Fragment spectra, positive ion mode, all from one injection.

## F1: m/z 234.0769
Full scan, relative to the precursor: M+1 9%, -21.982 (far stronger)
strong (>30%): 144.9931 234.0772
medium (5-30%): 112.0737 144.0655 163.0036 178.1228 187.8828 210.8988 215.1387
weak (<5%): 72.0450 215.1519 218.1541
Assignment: Tentatively C[N+](C)(CCO)CCCS(=O)(=O)[O-] (C7H17NO4S, [M+Na]+). Class: Organic sulfonic acids and derivatives. It comes off at 7.5 min. Collision energy 35.
Peak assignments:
  234.0772 C7H17NNaO4S+ precursor
  163.0036 C3H8NaO4S+ loss of C4H9N
  144.9931 C3H6NaO3S+ loss of C4H11NO
  144.0655 C6H10NO3+ loss of CH7NaOS
  112.0737 C4H11NNaO+
  72.0450 C3H6NO+
Structure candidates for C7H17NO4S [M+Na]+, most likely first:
  C[N+](C)(CCO)CCCS(=O)(=O)[O-]: 0.53
  not listed: 0.47

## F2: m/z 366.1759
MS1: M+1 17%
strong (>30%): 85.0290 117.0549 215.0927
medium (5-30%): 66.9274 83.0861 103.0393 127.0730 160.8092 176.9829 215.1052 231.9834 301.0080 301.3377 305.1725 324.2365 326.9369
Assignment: Ion formula probably C15H28NO9+. It comes off at 7.5 min. Collision energy 35.
Peak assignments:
  215.0927 C10H15O5+
  117.0549 C5H9O3+
  103.0393 C4H7O3+
  85.0290 C4H5O2+
  83.0861 C6H11+
Structure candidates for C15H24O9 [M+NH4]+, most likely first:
  O=C(O)CCCC1OC(CCCC(=O)O)OC(CCCC(=O)O)O1: 0.29
  not listed: 0.71

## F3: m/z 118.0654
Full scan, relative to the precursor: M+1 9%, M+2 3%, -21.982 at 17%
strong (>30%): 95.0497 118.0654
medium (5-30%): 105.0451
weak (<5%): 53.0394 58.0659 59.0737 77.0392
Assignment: Ion formula probably C8H8N+. It comes off at 7.5 min. Collision energy 35.

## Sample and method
MS platform: Q Exactive
Study design: Stable-isotope probing of natural marine microbial communities from Puget Sound seawater spiked with 13C7,15N-labelled homarine. Particulate samples were collected over a time course (0 to 96 hours) to track homarine degradation products, with unamended seawater as control.
Sample metadata: run type: standard; method: HILIC positive mode DDA; material: standard mix of compounds in water; sample source: Standards; chromatography: HILIC; SeQuant ZIC- pHILIC (150 x 2.1mm,5um)
Dataset: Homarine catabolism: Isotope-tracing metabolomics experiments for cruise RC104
